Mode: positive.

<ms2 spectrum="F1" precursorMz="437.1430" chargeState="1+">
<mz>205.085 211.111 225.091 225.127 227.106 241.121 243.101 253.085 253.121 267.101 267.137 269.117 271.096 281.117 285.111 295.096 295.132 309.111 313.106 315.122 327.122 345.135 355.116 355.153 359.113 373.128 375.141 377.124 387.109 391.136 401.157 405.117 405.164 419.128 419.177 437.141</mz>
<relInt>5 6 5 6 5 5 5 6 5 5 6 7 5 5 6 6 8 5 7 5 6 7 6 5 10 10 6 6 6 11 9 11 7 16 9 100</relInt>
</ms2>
Best ion formula, uncertain: C19H26NaO10+. This ion alone may not settle the call. Eluted at 272 s.

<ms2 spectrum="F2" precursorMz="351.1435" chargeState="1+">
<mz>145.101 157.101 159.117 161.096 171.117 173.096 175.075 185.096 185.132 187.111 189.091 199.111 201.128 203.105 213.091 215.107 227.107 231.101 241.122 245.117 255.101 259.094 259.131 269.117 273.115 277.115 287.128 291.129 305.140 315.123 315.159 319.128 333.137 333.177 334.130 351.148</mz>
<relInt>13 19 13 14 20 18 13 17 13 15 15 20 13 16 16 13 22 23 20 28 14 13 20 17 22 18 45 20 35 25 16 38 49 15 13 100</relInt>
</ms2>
Neutral losses: 2 H2O to 315.123, CH2O2 + H2O to 287.128, C6H10O5 to 189.091. Fragments with one fitting formula: 173.096 C12H13O+, 171.117 C13H15+, 159.117 C12H15+, 157.101 C12H13+, 145.101 C11H13+. Eluted at 272 s.

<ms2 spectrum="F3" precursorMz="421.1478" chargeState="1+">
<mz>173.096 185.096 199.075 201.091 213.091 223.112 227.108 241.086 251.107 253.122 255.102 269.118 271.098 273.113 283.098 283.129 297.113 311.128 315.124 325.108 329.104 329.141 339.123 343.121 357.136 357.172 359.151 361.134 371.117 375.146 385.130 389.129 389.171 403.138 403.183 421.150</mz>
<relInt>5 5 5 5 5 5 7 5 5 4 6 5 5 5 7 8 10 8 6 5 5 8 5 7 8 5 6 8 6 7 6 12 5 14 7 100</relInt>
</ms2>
Best ion formula, uncertain: C21H25O9+. This scan alone may not settle the call. Eluted at 272 s.

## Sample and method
Source given for the study: environmental samples
Instrument: Q Exactive
Run details: extract: solid phase extraction (PPL), methanol; setting: Station M; method: C18 reverse phase, Q Exactive, positive ESI; material: dissolved organic matter from seawater (PPL extract)
Title: Lab ETNP 2017 and 2018
Tags: DOM, marine metabolomes
